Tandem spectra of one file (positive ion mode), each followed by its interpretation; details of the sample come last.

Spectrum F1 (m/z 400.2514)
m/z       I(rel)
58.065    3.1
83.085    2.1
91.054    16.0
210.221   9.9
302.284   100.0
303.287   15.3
Tentative formulas, best first: C21H38NO4S+ 0.86. The first would be C21H37NO4S as [M+H]+. Assuming C21H38NO4S+: fragment formulas: 302.284 C21H36N+, 210.221 C14H28N+, 91.054 C7H7+. Retention time: 4.7 min.

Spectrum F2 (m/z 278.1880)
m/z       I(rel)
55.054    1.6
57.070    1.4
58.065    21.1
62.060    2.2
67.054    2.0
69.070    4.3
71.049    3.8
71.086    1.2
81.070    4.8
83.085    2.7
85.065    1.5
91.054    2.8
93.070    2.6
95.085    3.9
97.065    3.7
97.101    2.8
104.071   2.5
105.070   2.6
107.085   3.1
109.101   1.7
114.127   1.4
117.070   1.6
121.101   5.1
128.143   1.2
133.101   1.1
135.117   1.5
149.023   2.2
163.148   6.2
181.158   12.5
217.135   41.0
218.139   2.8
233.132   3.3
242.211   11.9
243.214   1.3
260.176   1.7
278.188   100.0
Neutral losses: HCl to 242.211. Small ions: 163.148 C12H19+, 121.101 C9H13+, 107.085 C8H11+, 105.070 C8H9+, 104.071 C4H10NO2+, 97.101 C7H13+, 97.065 C6H9O+, 95.085 C7H11+, 93.070 C7H9+, 91.054 C7H7+, 83.085 C6H11+, 81.070 C6H9+, 71.049 C4H7O+, 69.070 C5H9+, 62.060 C2H8NO+, 58.065 C3H8N+. Tentative formulas, best first: C14H29ClNO2+ 0.11. Retention time: 4.6 min.

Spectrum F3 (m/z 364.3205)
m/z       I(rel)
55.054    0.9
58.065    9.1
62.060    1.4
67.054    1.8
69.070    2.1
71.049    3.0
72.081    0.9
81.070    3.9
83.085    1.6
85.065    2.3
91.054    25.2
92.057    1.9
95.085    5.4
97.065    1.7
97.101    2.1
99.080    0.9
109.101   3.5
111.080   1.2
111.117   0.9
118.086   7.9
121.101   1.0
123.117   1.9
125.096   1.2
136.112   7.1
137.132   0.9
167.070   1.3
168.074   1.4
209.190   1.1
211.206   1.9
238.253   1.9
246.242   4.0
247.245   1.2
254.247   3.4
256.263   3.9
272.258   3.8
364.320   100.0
Best ion formula, uncertain: C23H42NO2+. The call may need more than this one scan. Estimated probability 0.71. Retention time: 4.6 min.
Fragment ions: 364.320: C23H42NO2+ (precursor); 272.258: C16H34NO2+ loss of C7H8; 256.263: C16H34NO+; 254.247: C16H32NO+; 246.242: C14H32NO2+; 238.253: C16H32N+; 211.206: C14H27O+; 209.190: C14H25O+; 136.112: C9H14N+; 125.096: C8H13O+; 123.117: C9H15+; 118.086: C5H12NO2+; 111.080: C7H11O+; 109.101: C8H13+; 97.101: C7H13+; 97.065: C6H9O+; 95.085: C7H11+; 91.054: C7H7+; 85.065: C5H9O+; 83.085: C6H11+; 81.070: C6H9+; 71.049: C4H7O+; 69.070: C5H9+; 67.054: C5H7+; 62.060: C2H8NO+; 58.065: C3H8N+

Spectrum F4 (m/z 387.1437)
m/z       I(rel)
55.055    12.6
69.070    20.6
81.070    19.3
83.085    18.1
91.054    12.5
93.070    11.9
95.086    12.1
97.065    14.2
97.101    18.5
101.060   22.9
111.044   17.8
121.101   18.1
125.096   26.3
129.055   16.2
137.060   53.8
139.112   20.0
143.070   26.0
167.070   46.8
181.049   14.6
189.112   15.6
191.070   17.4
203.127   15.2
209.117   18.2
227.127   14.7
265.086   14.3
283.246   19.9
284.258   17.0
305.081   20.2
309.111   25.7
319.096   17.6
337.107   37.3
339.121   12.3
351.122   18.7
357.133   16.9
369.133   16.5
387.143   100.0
Composition C21H23O7+; not identified further. This scan alone may not settle the call. Estimated probability 0.97. Retention time: 4.4 min.
Fragment ions: 387.143: C21H23O7+ (precursor); 369.133: C21H21O6+ loss of H2O; 357.133: C20H21O6+ loss of CH2O; 351.122: C21H19O5+ loss of 2 H2O; 339.121: C20H19O5+ loss of CH4O2; 337.107: C20H17O5+ loss of CH6O2; 319.096: C20H15O4+ loss of CH8O3; 309.111: C19H17O4+ loss of C2H6O3; 305.081: C19H13O4+ loss of C2H10O3; 265.086: C17H13O3+; 209.117: C12H17O3+; 191.070: C11H11O3+; 189.112: C9H17O4+; 181.049: C9H9O4+; 167.070: C9H11O3+; 143.070: C7H11O3+; 139.112: C9H15O+; 137.060: C8H9O2+; 129.055: C6H9O3+; 125.096: C8H13O+; 121.101: C9H13+; 111.044: C6H7O2+; 101.060: C5H9O2+; 97.101: C7H13+; 97.065: C6H9O+; 95.086: C7H11+; 93.070: C7H9+; 91.054: C7H7+; 83.085: C6H11+; 81.070: C6H9+; 69.070: C5H9+; 55.055: C4H7+

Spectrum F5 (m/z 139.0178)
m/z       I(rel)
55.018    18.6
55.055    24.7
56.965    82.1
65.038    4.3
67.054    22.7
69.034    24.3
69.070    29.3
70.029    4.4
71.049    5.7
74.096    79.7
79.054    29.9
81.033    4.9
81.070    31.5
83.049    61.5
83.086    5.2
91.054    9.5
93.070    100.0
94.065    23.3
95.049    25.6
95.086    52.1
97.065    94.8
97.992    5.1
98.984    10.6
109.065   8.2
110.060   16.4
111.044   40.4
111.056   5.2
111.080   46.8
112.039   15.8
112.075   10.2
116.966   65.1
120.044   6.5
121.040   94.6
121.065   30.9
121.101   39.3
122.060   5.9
Small ions: 55.055 C4H7+. Retention time: 4.4 min.

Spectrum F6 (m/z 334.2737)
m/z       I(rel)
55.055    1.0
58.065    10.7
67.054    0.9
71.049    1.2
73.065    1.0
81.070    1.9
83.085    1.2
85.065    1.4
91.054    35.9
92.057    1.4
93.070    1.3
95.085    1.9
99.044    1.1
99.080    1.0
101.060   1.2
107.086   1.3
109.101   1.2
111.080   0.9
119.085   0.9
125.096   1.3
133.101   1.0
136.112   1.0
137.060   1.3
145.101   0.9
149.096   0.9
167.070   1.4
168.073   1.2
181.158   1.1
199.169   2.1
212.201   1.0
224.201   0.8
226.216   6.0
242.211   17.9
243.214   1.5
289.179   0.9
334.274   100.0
C21H36NO2+; most likely C21H36NO2 as [M]+. No structure assigned. Estimated probability 0.90. Retention time: 4.7 min.
Structure candidates for C21H36NO2 [M]+, most likely first: C[N+](C)(CCCCCCCCCCCC(=O)O)Cc1ccccc1 (in silico) (0.22); other (0.78)
Fragment ions: 334.274: C21H36NO2+ (precursor); 242.211: C14H28NO2+ loss of C7H8; 226.216: C14H28NO+; 199.169: C12H23O2+; 95.085: C7H11+; 91.054: C7H7+; 81.070: C6H9+; 58.065: C3H8N+

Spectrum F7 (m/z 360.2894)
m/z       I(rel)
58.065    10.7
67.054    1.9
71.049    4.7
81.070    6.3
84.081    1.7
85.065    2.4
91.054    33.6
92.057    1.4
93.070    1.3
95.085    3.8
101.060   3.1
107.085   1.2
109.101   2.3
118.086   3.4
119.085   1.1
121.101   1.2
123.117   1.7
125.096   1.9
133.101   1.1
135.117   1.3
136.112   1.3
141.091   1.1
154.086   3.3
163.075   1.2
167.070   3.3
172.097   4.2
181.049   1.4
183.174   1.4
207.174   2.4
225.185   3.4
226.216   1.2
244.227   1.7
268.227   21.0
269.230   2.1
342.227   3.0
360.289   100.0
Composition C23H38NO2+; not identified further. Likely class: Benzene and substituted derivatives. This scan alone may not settle the call. Estimated probability 0.91. Retention time: 4.6 min.
Fragment ions: 360.289: C23H38NO2+ (precursor); 268.227: C16H30NO2+ loss of C7H8; 244.227: C14H30NO2+; 225.185: C14H25O2+; 207.174: C14H23O+; 183.174: C12H23O+; 154.086: C8H12NO2+; 125.096: C8H13O+; 123.117: C9H15+; 118.086: C5H12NO2+; 109.101: C8H13+; 101.060: C5H9O2+; 95.085: C7H11+; 91.054: C7H7+; 85.065: C5H9O+; 84.081: C5H10N+; 81.070: C6H9+; 71.049: C4H7O+; 67.054: C5H7+; 58.065: C3H8N+

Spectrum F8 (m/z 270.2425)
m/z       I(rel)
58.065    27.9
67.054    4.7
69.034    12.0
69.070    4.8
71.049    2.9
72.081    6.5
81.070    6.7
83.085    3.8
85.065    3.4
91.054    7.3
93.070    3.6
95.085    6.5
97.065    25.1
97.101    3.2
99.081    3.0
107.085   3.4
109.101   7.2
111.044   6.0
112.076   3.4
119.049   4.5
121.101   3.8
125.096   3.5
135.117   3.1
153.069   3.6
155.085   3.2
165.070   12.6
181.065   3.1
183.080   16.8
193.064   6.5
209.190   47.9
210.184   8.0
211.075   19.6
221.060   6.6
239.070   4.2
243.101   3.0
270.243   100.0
Best ion formula, uncertain: C16H32NO2+. Estimated probability 0.63. Retention time: 4.4 min.
Fragment ions: 270.243: C16H32NO2+ (precursor); 209.190: C14H25O+ loss of C2H7NO; 135.117: C10H15+; 125.096: C8H13O+; 121.101: C9H13+; 112.076: C6H10NO+; 111.044: C6H7O2+; 109.101: C8H13+; 107.085: C8H11+; 99.081: C6H11O+; 97.101: C7H13+; 97.065: C6H9O+; 95.085: C7H11+; 93.070: C7H9+; 91.054: C7H7+; 85.065: C5H9O+; 83.085: C6H11+; 81.070: C6H9+; 72.081: C4H10N+; 71.049: C4H7O+; 69.070: C5H9+; 69.034: C4H5O+; 67.054: C5H7+; 58.065: C3H8N+

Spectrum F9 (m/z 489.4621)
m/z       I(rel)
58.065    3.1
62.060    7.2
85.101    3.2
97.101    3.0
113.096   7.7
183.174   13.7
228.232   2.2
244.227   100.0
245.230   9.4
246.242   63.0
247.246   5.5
Small ions: 113.096 C7H13O+, 62.060 C2H8NO+. Tentative formulas, best first: C28H61N2O4+ 0.33. Retention time: 4.4 min.

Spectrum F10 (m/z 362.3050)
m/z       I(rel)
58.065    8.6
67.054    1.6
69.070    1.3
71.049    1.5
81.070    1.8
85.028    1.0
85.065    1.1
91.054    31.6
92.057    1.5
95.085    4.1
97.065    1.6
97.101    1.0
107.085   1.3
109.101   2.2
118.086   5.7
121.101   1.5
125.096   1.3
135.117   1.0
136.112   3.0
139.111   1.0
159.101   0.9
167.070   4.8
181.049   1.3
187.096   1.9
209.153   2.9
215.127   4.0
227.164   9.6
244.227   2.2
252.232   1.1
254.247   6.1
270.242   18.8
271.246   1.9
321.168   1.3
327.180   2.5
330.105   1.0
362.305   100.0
C23H40NO2+; most likely C23H40NO2 as [M]+. No structure assigned. Likely class: Benzene and substituted derivatives. Estimated probability 0.80. Retention time: 4.2 min.
Structure candidates for C23H40NO2 [M]+, most likely first: C[N+](C)(CCCCCCCCCCCCCC(=O)O)Cc1ccccc1 (0.11); other (0.89)
Fragment ions: 362.305: C23H40NO2+ (precursor); 270.242: C16H32NO2+ loss of C7H8; 254.247: C16H32NO+; 244.227: C14H30NO2+; 209.153: C13H21O2+; 136.112: C9H14N+; 125.096: C8H13O+; 121.101: C9H13+; 118.086: C5H12NO2+; 109.101: C8H13+; 97.065: C6H9O+; 95.085: C7H11+; 91.054: C7H7+; 81.070: C6H9+; 71.049: C4H7O+; 69.070: C5H9+; 67.054: C5H7+; 58.065: C3H8N+

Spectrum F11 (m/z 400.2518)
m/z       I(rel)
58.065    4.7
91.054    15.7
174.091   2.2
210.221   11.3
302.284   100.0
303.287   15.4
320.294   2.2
Small ions: 91.054 C7H7+. Commonly read as 91.054 (benzyl or tropylium), though other structures fit. Tentative formulas, best first: C21H38NO4S+ 0.47. Retention time: 4.4 min.

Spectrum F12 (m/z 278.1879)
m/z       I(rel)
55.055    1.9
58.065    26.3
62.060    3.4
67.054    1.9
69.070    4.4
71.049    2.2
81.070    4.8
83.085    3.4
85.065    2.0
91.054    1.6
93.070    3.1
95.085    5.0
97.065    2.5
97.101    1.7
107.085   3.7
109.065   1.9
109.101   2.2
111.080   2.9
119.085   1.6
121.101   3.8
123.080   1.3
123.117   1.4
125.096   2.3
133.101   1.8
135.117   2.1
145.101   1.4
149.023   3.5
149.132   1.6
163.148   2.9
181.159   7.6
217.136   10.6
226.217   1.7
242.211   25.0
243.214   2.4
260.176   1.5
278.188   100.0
Neutral losses: HCl to 242.211. Small ions: 163.148 C12H19+, 149.132 C11H17+, 145.101 C11H13+, 135.117 C10H15+, 133.101 C10H13+, 125.096 C8H13O+, 123.117 C9H15+, 121.101 C9H13+, 119.085 C9H11+, 111.080 C7H11O+, 109.101 C8H13+, 109.065 C7H9O+, 107.085 C8H11+, 97.101 C7H13+, 97.065 C6H9O+, 95.085 C7H11+, 93.070 C7H9+, 91.054 C7H7+, 85.065 C5H9O+, 83.085 C6H11+, 81.070 C6H9+, 71.049 C4H7O+, 69.070 C5H9+, 67.054 C5H7+, 62.060 C2H8NO+, 58.065 C3H8N+, 55.055 C4H7+. Tentative formulas, best first: C14H29ClNO2+ 0.13. Retention time: 4.4 min.

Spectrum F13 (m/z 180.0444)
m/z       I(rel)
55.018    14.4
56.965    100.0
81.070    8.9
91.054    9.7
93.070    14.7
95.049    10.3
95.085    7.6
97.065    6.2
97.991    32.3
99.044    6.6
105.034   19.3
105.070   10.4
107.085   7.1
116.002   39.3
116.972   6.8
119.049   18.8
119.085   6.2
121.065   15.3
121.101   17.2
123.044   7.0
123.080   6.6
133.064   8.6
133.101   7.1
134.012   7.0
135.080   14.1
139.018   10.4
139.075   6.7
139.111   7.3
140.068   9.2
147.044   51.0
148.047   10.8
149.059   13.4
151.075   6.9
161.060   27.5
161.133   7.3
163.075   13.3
Probably not a sample metabolite as such: calcium adduct ion, CaC6H10N3O+. This scan alone may not settle the call. Estimated probability 0.92. Retention time: 4.4 min.

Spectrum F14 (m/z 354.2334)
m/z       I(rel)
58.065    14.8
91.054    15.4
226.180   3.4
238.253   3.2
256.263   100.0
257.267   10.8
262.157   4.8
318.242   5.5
Small ions: 91.054 C7H7+, 58.065 C3H8N+. Commonly read as 91.054 (benzyl or tropylium), though other structures fit. Retention time: 4.3 min.

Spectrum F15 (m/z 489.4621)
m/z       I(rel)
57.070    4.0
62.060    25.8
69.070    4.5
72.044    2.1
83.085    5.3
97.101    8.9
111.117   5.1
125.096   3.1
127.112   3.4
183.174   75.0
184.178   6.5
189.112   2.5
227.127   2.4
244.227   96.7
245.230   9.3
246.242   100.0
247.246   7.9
Small ions: 111.117 C8H15+, 97.101 C7H13+, 83.085 C6H11+, 62.060 C2H8NO+. Tentative formulas, best first: C28H61N2O4+ 0.16. Retention time: 4.6 min.

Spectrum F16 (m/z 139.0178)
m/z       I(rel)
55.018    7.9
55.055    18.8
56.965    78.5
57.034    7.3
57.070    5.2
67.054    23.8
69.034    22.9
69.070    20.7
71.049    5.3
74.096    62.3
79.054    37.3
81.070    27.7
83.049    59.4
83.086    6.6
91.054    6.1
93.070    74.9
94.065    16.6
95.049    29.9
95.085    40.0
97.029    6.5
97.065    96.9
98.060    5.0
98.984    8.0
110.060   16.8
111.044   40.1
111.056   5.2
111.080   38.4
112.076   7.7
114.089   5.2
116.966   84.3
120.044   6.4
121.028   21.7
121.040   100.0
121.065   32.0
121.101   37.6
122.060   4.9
Small ions: 57.034 C3H5O+, 55.055 C4H7+. Retention time: 4.2 min.

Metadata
Source given for the study: built environment
MS platform: Q Exactive
Method: C18 positive ESI Q Exactive Plus
Extract: 50% ethanol
Material: metal surface swab
Setting: research building
Surface location: door_handle_lab
Title: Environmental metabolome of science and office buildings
